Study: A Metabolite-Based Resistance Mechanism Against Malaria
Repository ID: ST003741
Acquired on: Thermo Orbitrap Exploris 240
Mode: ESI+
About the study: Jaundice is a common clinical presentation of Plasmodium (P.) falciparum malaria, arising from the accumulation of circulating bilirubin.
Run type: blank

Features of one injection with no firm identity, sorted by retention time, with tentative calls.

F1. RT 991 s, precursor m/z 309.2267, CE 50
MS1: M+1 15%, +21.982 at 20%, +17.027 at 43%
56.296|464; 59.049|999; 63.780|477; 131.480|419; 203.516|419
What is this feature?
Tentative composition C15H33O6+. This scan alone may not settle the call. Much of the strong signal is not assigned to this ion.

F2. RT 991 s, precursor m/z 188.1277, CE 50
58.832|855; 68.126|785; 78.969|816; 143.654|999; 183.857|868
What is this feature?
Tentative composition C9H18NO3+. This ion alone may not settle the call. Much of the strong signal is not assigned to this ion. The spectrum may be mixed.

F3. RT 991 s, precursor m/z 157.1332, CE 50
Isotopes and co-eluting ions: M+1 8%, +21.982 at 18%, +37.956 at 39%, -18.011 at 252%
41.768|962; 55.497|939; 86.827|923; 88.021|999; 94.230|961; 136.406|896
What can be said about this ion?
Ion formula C8H17N2O+; adduct and structure open. This ion alone may not settle the call. Much of the strong signal is not assigned to this ion.

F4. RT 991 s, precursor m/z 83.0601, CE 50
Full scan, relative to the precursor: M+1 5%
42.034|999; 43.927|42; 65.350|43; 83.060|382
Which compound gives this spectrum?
Ion formula C4H7N2+; adduct and structure open. This scan alone may not settle the call.
Assigned peaks: m/z 83.060 C4H7N2+ (precursor); m/z 42.034 C2H4N+ (C2H3N lost)

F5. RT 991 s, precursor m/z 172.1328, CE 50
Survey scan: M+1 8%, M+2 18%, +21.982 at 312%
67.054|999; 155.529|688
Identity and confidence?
Ion formula C9H18NO2+; adduct and structure open. This scan alone may not settle the call.
Assigned peaks: m/z 67.054 C5H7+

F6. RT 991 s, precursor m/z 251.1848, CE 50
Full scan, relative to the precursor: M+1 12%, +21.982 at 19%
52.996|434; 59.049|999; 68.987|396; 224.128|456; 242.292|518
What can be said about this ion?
Tentative composition C12H27O5+. Much of the strong signal is not assigned to this ion.

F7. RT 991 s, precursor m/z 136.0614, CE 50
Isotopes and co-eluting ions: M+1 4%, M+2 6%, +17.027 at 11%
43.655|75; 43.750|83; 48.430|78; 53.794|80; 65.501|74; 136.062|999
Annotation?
Tentative composition C5H6N5+. May be an in-source fragment.

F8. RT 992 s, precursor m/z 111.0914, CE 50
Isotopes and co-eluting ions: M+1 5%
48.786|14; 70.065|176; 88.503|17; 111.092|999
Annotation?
Ion formula C6H11N2+; adduct and structure open. This scan alone may not settle the call.
Assigned peaks: m/z 111.092 C6H11N2+ (precursor); m/z 70.065 C4H8N+ (C2H3N lost)

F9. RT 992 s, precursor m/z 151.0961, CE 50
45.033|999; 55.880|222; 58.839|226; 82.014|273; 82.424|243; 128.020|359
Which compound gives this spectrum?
Ion C6H15O4+, likely [M+H]+ of C6H14O4; structure open. Much of the strong signal is not assigned to this ion. The spectrum may be mixed.

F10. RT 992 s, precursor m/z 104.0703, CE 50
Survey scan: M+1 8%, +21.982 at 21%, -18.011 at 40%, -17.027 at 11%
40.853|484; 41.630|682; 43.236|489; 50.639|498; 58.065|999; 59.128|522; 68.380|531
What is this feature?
Ion formula C4H10NO2+; adduct and structure open. This scan alone may not settle the call. Much of the strong signal is not assigned to this ion.

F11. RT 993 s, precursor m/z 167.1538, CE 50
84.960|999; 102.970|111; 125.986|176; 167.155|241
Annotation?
Tentative composition C10H19N2+. This ion alone may not settle the call. Much of the strong signal is not assigned to this ion. The spectrum may be mixed.

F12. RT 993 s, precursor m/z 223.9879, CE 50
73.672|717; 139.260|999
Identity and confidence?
Likely inorganic or metal-containing ion. This scan alone may not settle the call.

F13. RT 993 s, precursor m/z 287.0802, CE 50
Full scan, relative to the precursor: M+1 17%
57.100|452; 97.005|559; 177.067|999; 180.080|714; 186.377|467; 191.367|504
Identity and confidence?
Tentative composition C9H21O6P2+. This scan alone may not settle the call. Much of the strong signal is not assigned to this ion.

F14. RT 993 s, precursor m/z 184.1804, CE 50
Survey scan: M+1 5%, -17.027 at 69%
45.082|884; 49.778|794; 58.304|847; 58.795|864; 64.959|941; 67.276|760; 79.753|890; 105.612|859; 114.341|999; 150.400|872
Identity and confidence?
Tentative composition C10H22N3+. This scan alone may not settle the call. Much of the strong signal is not assigned to this ion.

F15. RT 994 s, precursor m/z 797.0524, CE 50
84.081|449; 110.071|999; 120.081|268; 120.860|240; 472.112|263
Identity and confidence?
Unassigned. The spectrum may be mixed.

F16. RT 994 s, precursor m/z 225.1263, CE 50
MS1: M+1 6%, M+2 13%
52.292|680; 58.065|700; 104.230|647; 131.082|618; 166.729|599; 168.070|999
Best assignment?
Tentative composition C8H21N2O3S+.
Assigned peaks: m/z 168.070 C5H14NO3S+ (C3H7N lost); m/z 131.082 C5H11N2O2+ (C3H10OS lost); m/z 58.065 C3H8N+
